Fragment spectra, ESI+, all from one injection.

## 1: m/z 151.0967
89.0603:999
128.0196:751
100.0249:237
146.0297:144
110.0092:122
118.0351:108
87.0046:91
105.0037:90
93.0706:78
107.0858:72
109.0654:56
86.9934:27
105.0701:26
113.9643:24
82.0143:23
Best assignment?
Likely Triethylene glycol, OCCOCCOCCO (C6H14O4, [M+H]+). Much of the strong signal is not assigned to this ion. It comes off at 828 s.

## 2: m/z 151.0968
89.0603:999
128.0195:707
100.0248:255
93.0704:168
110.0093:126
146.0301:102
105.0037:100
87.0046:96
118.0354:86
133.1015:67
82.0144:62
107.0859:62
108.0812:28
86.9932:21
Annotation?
Likely Triethylene glycol, OCCOCCOCCO (C6H14O4, [M+H]+). Much of the strong signal is not assigned to this ion. It comes off at 785 s.

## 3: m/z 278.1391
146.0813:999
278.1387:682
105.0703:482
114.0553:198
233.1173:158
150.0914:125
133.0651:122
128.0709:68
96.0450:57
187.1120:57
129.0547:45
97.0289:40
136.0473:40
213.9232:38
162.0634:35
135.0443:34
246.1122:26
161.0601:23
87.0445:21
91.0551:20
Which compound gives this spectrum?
Ion C15H20NO4+, likely [M+H]+ of C15H19NO4; structure open. Confidence 0.77. It comes off at 794 s.
Peak formulas, by exact mass: 96.0450 C5H6NO+ (loss of C10H14O3) | 105.0703 C8H9+ (loss of C7H11NO4) | 114.0553 C5H8NO2+ (loss of C10H12O2) | 128.0709 C6H10NO2+ (loss of C9H10O2) | 129.0547 C6H9O3+ (loss of C9H11NO) | 133.0651 C9H9O+ (loss of C6H11NO3) | 146.0813 C6H12NO3+ (loss of C9H8O) | 150.0914 C9H12NO+ (loss of C6H8O3) | 187.1120 C13H15O+ (loss of C2H5NO3) | 233.1173 C14H17O3+ (loss of CH3NO) | 278.1387 precursor
Candidates for C15H19NO4 [M+H]+, with the chance of each: methyl 4-oxo-3-(3-phenylpropanoylamino)pentanoate, COC(=O)CC(NC(=O)CCc1ccccc1)C(C)=O 0.22 | methyl 4-oxo-5-(3-phenylpropanoylamino)pentanoate, COC(=O)CCC(=O)CNC(=O)CCc1ccccc1 0.04 | 5-oxo-2-(3-phenylpropanoylamino)hexanoic acid, CC(=O)CCC(NC(=O)CCc1ccccc1)C(=O)O 0.04 | something else 0.70

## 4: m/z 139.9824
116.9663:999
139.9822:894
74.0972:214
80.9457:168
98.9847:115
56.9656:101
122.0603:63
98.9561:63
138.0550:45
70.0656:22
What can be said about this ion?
Likely inorganic or metal-containing ion. Confidence 0.80. It comes off at 780 s.

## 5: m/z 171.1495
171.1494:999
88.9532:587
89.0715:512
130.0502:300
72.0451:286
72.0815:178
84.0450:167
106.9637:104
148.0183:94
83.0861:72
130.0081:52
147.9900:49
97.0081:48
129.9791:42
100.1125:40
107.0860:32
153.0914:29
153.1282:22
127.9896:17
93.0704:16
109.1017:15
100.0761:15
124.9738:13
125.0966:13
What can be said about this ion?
Composition C9H19N2O+; not identified further. Confidence 0.95. It comes off at 774 s.
Peak formulas, by exact mass: 72.0451 C3H6NO+ (loss of C6H13N) | 72.0815 C4H10N+ (loss of C5H9NO) | 83.0861 C6H11+ (loss of C3H8N2O) | 84.0450 C4H6NO+ (loss of C5H13N) | 89.0715 C3H9N2O+ (loss of C6H10) | 100.1125 C6H14N+ (loss of C3H5NO) | 107.0860 C8H11+ (loss of CH8N2O) | 171.1494 precursor

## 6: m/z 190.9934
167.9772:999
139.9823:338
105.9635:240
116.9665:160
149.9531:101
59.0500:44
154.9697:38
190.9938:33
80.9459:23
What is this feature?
Likely inorganic or metal-containing ion. Confidence 0.80. It comes off at 796 s.

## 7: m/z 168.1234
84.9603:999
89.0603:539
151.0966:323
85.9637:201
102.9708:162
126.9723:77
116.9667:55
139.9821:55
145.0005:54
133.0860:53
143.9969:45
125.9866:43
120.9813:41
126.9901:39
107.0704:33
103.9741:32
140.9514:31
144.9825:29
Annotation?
Ion C6H18NO4+, likely [M+NH4]+ of C6H14O4; structure open. Much of the strong signal is not assigned to this ion. It comes off at 831 s.

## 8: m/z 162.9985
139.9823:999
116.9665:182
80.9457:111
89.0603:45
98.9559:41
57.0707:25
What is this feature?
Likely inorganic or metal-containing ion. Confidence 0.80. It comes off at 799 s.

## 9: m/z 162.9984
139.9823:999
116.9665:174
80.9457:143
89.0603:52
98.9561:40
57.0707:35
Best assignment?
Likely inorganic or metal-containing ion. Confidence 0.80. It comes off at 823 s.

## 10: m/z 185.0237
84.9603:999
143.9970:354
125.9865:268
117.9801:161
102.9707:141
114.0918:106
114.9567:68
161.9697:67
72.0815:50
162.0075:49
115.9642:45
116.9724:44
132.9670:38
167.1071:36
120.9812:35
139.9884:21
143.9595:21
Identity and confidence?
Likely inorganic or metal-containing ion. Confidence 0.80. It comes off at 825 s.

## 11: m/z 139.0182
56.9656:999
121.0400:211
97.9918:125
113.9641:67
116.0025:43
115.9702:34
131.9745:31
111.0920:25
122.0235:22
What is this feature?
Probably not a sample metabolite as such: calcium adduct ion, CaC4H7N2O+. Confidence 0.92. It comes off at 807 s.

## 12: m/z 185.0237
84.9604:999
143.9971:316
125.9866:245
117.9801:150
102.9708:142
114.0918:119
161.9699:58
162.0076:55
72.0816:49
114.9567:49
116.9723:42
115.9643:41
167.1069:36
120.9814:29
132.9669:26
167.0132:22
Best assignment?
Likely inorganic or metal-containing ion. Confidence 0.80. It comes off at 794 s.

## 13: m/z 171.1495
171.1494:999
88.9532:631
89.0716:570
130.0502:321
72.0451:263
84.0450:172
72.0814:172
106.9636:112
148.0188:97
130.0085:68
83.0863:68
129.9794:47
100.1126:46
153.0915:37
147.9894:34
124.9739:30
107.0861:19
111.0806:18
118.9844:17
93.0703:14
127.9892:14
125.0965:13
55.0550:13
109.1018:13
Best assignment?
Composition C9H19N2O+; not identified further. Confidence 0.95. It comes off at 797 s.
Peak formulas, by exact mass: 72.0451 C3H6NO+ (loss of C6H13N) | 72.0814 C4H10N+ (loss of C5H9NO) | 83.0863 C6H11+ (loss of C3H8N2O) | 84.0450 C4H6NO+ (loss of C5H13N) | 89.0716 C3H9N2O+ (loss of C6H10) | 100.1126 C6H14N+ (loss of C3H5NO) | 171.1494 precursor

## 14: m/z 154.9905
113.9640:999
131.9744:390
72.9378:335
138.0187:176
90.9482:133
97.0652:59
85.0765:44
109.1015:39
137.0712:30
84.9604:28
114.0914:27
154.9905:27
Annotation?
Likely inorganic or metal-containing ion. Confidence 0.80. It comes off at 809 s.

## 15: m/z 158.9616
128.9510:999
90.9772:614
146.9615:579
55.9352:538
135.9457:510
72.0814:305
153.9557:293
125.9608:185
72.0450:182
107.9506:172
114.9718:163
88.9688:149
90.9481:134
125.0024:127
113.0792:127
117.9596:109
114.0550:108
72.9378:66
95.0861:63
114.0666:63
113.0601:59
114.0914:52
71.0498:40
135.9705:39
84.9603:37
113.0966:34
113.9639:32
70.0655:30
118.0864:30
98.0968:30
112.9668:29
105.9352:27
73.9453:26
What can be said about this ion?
Likely inorganic or metal-containing ion. Confidence 0.80. It comes off at 824 s.

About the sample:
Organism or sample type: Piper methysticum
Instrument: Q Exactive
Study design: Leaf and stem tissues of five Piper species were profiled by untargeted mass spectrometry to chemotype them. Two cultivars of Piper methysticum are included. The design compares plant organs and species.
Strain: Issa
Material: leaf
Study: Chemotyping of leaf and stem of 5 species of the genus Piper
